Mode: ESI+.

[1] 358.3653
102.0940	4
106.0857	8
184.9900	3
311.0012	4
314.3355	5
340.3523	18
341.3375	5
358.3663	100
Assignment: Composition C22H48NO2+; not identified further. A better scan would help confirm this. RT = 6.1 min

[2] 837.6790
146.9805	11
184.0724	100	C5H15NO4P+
185.0764	7
186.0802	5
226.9495	9
652.5988	10	C44H78NO2+ (C5H16NO4P lost)
655.6229	6
776.5789	8
778.5948	8
782.5718	6
Assignment: C49H94N2O6P+; most likely C49H93N2O6P as [M+H]+. No structure assigned. Likely class: Sphingolipids. RT = 8.2 min

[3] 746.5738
109.0964	9
184.0728	100	C5H15NO4P+
185.0735	15
200.9444	19
226.9498	10
310.3013	14
336.9013	10
603.5367	19	C39H71O4+ (C2H10NO4P lost)
604.5281	11	C38H70NO4+ (C3H11O4P lost)
605.5482	23	C39H73O4+ (C2H8NO4P lost)
Assignment: Best ion formula, uncertain: C41H81NO8P+. Likely class: Glycerophospholipids. RT = 8.6 min

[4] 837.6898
146.9802	12
184.0717	100	C5H15NO4P+
226.9501	9
651.5297	5
652.5989	12	C44H78NO2+ (C5H16NO4P lost)
654.6221	5
776.5775	9
778.5511	7
778.6060	6	C46H85NO6P+ (C3H9N lost)
779.5923	5
Assignment: Best ion formula, uncertain: C49H94N2O6P+. A better scan would help confirm this. RT = 8.2 min

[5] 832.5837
146.9761	16
167.0586	6
184.0219	6
184.0732	100	C5H15NO4P+
185.0702	9
649.4993	24
650.4432	6
650.5308	9
650.5886	9
773.5007	15
Assignment: C48H83NO8P+; most likely C48H82NO8P as [M+H]+. No structure assigned. RT = 7.1 min

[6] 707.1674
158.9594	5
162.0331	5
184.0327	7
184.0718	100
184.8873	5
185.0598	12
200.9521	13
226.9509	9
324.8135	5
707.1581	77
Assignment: Likely siloxane background ion. A better scan would help confirm this. RT = 8.5 min

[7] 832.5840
146.9831	11	C4H4O4P+
184.0727	100	C5H15NO4P+
185.0777	7
627.5374	4	C41H71O4+
649.5168	13
650.5134	5
650.5799	7
652.5826	4
773.5166	6	C45H74O8P+ (C3H9N lost)
774.4863	5
Assignment: Probably PC 40:7, C48H82NO8P, as [M+H]+. RT = 7.7 min

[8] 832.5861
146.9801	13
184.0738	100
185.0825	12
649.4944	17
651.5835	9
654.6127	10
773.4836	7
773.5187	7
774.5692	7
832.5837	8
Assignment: C48H83NO8P+; most likely C48H82NO8P as [M+H]+. No structure assigned. RT = 7.0 min

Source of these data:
Mass spectrometer: maXis
This injection: method: positive mode LC-MS/MS, maXis; run type: blank
Data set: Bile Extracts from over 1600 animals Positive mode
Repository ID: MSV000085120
